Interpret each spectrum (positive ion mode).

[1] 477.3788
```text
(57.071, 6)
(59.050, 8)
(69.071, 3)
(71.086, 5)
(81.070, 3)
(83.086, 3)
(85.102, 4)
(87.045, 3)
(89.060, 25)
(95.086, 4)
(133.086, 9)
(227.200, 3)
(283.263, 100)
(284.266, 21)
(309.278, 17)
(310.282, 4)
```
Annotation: By mass alone: 89.060 C4H9O2+, 71.086 C5H11+, 59.050 C3H7O+, 57.071 C4H9+. Often a marker: 89.060 (polyethylene glycol unit); isomers are possible. Observed at 2416 s.

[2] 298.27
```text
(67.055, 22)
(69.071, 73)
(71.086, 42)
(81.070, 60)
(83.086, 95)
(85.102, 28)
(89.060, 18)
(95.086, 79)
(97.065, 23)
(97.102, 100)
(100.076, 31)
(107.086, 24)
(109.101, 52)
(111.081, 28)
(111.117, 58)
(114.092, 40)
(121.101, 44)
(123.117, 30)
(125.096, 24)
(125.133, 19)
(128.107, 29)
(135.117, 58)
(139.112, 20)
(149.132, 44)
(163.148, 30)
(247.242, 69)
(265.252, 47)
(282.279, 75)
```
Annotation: By mass alone: 97.102 C7H13+, 97.065 C6H9O+, 95.086 C7H11+, 89.060 C4H9O2+, 85.102 C6H13+, 83.086 C6H11+, 81.070 C6H9+, 71.086 C5H11+, 69.071 C5H9+, 67.055 C5H7+. Often a marker: 89.060 (polyethylene glycol unit); isomers are possible. Observed at 2417 s.

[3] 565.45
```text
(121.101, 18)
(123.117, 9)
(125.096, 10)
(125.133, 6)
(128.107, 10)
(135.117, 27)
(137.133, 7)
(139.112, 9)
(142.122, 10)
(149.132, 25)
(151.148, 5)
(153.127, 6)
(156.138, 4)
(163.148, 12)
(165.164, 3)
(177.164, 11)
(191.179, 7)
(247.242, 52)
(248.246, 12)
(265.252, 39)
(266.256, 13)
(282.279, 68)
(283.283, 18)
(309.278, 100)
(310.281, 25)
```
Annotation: By mass alone: 151.148 C11H19+, 137.133 C10H17+, 135.117 C10H15+, 125.133 C9H17+, 125.096 C8H13O+, 123.117 C9H15+, 121.101 C9H13+. Observed at 2417 s.

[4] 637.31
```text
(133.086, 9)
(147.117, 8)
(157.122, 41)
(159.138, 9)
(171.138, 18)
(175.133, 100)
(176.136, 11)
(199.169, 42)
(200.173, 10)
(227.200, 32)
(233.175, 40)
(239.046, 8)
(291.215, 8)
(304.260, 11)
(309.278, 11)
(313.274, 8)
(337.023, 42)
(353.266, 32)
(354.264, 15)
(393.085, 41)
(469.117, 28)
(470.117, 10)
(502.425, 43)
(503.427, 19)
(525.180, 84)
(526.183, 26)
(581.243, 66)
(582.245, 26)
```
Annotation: By mass alone: 147.117 C11H15+. Observed at 2418 s.

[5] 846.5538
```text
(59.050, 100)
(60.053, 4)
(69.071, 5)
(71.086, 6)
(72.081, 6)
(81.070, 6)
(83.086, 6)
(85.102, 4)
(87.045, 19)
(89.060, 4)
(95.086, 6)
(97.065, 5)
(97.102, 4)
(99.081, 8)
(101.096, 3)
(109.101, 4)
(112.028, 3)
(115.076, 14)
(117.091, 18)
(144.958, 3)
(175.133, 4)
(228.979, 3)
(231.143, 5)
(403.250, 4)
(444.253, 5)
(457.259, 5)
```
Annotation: By mass alone: 115.076 C6H11O2+, 99.081 C6H11O+, 97.065 C6H9O+, 95.086 C7H11+, 87.045 C4H7O2+, 83.086 C6H11+, 81.070 C6H9+, 72.081 C4H10N+, 71.086 C5H11+, 69.071 C5H9+, 59.050 C3H7O+. Observed at 2422 s.

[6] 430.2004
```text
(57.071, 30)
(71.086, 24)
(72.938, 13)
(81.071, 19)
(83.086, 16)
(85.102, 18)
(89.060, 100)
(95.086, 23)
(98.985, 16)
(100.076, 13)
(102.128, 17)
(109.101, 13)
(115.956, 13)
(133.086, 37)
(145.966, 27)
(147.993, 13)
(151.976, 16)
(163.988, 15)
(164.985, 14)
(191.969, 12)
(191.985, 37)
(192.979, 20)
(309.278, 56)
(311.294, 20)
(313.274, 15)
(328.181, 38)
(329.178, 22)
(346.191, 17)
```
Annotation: By mass alone: 109.101 C8H13+, 102.128 C6H16N+, 100.076 C5H10NO+, 95.086 C7H11+, 89.060 C4H9O2+, 85.102 C6H13+, 83.086 C6H11+, 81.071 C6H9+, 71.086 C5H11+, 57.071 C4H9+. Often a marker: 89.060 (polyethylene glycol unit); isomers are possible. Observed at 2423 s.

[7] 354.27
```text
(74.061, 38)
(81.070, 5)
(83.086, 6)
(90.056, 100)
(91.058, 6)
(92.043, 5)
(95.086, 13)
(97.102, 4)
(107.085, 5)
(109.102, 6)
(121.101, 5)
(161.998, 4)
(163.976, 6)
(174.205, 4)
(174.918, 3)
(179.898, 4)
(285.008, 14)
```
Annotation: By mass alone: 109.102 C8H13+, 107.085 C8H11+, 95.086 C7H11+, 90.056 C3H8NO2+, 83.086 C6H11+, 74.061 C3H8NO+. Observed at 2428 s.

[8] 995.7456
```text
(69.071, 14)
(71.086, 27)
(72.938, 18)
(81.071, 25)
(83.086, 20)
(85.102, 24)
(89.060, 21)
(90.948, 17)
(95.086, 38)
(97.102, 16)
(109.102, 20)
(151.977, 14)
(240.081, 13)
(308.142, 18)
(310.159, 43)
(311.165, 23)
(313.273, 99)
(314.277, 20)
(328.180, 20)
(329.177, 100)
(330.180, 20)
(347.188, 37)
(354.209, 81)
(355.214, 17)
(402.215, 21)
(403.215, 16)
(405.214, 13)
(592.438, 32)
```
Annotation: By mass alone: 109.102 C8H13+, 97.102 C7H13+, 95.086 C7H11+, 89.060 C4H9O2+, 85.102 C6H13+, 83.086 C6H11+, 81.071 C6H9+, 71.086 C5H11+, 69.071 C5H9+. Often a marker: 89.060 (polyethylene glycol unit); isomers are possible. Observed at 2428 s.

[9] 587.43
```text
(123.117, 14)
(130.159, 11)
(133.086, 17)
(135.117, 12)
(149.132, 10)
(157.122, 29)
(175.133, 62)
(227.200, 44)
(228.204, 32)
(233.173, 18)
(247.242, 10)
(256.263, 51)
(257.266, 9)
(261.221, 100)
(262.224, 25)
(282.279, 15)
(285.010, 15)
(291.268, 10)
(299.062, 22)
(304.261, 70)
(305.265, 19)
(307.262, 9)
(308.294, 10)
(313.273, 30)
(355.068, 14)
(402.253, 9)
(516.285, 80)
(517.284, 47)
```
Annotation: By mass alone: 135.117 C10H15+, 130.159 C8H20N+, 123.117 C9H15+. Observed at 2429 s.

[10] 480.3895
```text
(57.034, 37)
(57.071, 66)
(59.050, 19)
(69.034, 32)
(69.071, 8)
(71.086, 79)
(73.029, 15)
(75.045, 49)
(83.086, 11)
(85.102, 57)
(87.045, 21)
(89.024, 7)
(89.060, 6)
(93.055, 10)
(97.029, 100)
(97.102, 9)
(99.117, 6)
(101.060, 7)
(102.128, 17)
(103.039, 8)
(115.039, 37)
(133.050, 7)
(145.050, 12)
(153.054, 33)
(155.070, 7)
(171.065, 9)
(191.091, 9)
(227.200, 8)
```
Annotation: By mass alone: 115.039 C5H7O3+, 103.039 C4H7O3+, 102.128 C6H16N+, 101.060 C5H9O2+, 99.117 C7H15+, 97.102 C7H13+, 97.029 C5H5O2+, 93.055 C3H9O3+, 89.060 C4H9O2+, 89.024 C3H5O3+, 87.045 C4H7O2+, 85.102 C6H13+, 83.086 C6H11+, 75.045 C3H7O2+, 73.029 C3H5O2+, 71.086 C5H11+, 69.071 C5H9+, 69.034 C4H5O+, 59.050 C3H7O+, 57.071 C4H9+, 57.034 C3H5O+. Observed at 2431 s.

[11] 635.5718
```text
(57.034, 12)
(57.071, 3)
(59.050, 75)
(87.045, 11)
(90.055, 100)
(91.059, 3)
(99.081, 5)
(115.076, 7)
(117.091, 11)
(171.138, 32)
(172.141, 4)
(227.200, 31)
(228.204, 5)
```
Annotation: By mass alone: 115.076 C6H11O2+, 90.055 C3H8NO2+, 87.045 C4H7O2+, 59.050 C3H7O+, 57.034 C3H5O+. Observed at 2431 s.

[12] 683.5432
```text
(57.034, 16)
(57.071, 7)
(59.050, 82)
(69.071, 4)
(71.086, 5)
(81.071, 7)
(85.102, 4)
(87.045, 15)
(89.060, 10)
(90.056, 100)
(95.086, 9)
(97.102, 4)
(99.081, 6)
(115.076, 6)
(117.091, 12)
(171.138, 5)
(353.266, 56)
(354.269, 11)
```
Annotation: By mass alone: 99.081 C6H11O+, 95.086 C7H11+, 90.056 C3H8NO2+, 89.060 C4H9O2+, 87.045 C4H7O2+, 81.071 C6H9+, 71.086 C5H11+, 59.050 C3H7O+, 57.071 C4H9+, 57.034 C3H5O+. Observed at 2432 s.

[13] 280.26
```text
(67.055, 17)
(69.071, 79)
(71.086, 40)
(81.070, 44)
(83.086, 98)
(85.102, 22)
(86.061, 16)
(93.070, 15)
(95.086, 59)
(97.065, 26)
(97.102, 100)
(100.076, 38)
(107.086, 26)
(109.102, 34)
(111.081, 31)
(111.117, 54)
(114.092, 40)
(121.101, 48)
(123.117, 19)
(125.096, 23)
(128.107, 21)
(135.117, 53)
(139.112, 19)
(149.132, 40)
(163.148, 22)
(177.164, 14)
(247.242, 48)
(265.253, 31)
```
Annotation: By mass alone: 85.102 C6H13+, 71.086 C5H11+, 69.071 C5H9+, 67.055 C5H7+. Observed at 2432 s.

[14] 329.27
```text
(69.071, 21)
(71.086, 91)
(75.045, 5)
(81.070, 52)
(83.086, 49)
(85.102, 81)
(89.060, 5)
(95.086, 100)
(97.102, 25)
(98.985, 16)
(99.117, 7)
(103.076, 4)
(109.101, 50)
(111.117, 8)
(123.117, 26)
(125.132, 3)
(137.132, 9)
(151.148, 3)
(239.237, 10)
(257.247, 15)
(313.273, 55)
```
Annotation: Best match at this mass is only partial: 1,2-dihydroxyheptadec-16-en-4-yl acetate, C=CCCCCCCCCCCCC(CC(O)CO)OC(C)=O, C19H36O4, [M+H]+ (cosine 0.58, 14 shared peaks). By mass alone: 123.117 C9H15+, 111.117 C8H15+, 109.101 C8H13+, 99.117 C7H15+, 97.102 C7H13+, 95.086 C7H11+, 89.060 C4H9O2+, 85.102 C6H13+, 83.086 C6H11+, 81.070 C6H9+, 75.045 C3H7O2+, 71.086 C5H11+, 69.071 C5H9+. Observed at 2433 s.

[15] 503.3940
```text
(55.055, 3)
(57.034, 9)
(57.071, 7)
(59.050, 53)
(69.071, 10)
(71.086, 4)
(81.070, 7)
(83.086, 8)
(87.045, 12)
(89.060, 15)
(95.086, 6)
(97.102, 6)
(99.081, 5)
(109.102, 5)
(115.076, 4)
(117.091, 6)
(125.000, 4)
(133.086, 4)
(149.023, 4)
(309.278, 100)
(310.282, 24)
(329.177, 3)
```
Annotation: By mass alone: 117.091 C6H13O2+, 97.102 C7H13+, 95.086 C7H11+, 89.060 C4H9O2+, 87.045 C4H7O2+, 83.086 C6H11+, 81.070 C6H9+, 69.071 C5H9+, 59.050 C3H7O+, 57.071 C4H9+, 57.034 C3H5O+. Often a marker: 89.060 (polyethylene glycol unit); isomers are possible. Observed at 2434 s.

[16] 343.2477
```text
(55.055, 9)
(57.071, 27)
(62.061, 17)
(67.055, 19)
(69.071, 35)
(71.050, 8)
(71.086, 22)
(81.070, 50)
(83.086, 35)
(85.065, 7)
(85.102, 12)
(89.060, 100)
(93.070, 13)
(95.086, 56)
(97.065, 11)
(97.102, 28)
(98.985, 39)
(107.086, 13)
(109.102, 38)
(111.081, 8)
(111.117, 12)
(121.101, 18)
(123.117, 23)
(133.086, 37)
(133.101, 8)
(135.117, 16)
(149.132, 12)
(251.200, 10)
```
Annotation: By mass alone: 149.132 C11H17+, 135.117 C10H15+, 123.117 C9H15+, 121.101 C9H13+, 111.117 C8H15+, 111.081 C7H11O+, 109.102 C8H13+, 107.086 C8H11+, 97.102 C7H13+, 97.065 C6H9O+, 95.086 C7H11+, 93.070 C7H9+, 89.060 C4H9O2+, 85.102 C6H13+, 85.065 C5H9O+, 83.086 C6H11+, 81.070 C6H9+, 71.086 C5H11+, 71.050 C4H7O+, 69.071 C5H9+, 67.055 C5H7+, 62.061 C2H8NO+, 57.071 C4H9+, 55.055 C4H7+. Often a marker: 89.060 (polyethylene glycol unit); isomers are possible. Observed at 2435 s.

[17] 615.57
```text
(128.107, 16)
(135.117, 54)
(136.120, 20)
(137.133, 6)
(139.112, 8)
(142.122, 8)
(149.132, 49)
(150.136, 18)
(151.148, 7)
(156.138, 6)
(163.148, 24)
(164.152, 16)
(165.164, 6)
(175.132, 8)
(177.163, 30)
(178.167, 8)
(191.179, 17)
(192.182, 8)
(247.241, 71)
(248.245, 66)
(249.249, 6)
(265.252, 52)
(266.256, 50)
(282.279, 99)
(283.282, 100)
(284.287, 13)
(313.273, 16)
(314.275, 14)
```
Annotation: By mass alone: 165.164 C12H21+, 151.148 C11H19+, 149.132 C11H17+, 137.133 C10H17+, 135.117 C10H15+. Observed at 2436 s.

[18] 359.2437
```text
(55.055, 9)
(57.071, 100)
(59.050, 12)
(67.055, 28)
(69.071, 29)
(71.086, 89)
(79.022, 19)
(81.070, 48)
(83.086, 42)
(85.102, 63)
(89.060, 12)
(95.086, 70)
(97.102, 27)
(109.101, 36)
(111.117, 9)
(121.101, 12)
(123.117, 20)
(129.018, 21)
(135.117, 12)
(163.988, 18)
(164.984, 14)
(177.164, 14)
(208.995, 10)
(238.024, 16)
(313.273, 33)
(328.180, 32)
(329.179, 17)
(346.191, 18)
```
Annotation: By mass alone: 135.117 C10H15+, 123.117 C9H15+, 121.101 C9H13+, 111.117 C8H15+, 109.101 C8H13+, 97.102 C7H13+, 95.086 C7H11+, 89.060 C4H9O2+, 85.102 C6H13+, 83.086 C6H11+, 81.070 C6H9+, 71.086 C5H11+, 69.071 C5H9+, 67.055 C5H7+, 59.050 C3H7O+, 57.071 C4H9+, 55.055 C4H7+. Observed at 2438 s.

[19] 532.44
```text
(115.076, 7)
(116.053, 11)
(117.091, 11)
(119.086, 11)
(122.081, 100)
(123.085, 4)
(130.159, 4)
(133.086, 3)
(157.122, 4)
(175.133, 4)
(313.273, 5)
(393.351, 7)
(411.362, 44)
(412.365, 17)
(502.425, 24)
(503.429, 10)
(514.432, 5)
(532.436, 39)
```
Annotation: By mass alone: 122.081 C4H12NO3+, 119.086 C9H11+, 115.076 C6H11O2+. Observed at 2440 s.

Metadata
Source: Theonella swinhoei
Instrument: Q Exactive
Preparation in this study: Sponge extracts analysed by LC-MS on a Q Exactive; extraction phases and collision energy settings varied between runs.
Project: Theonella swinhoei (white chemotype)
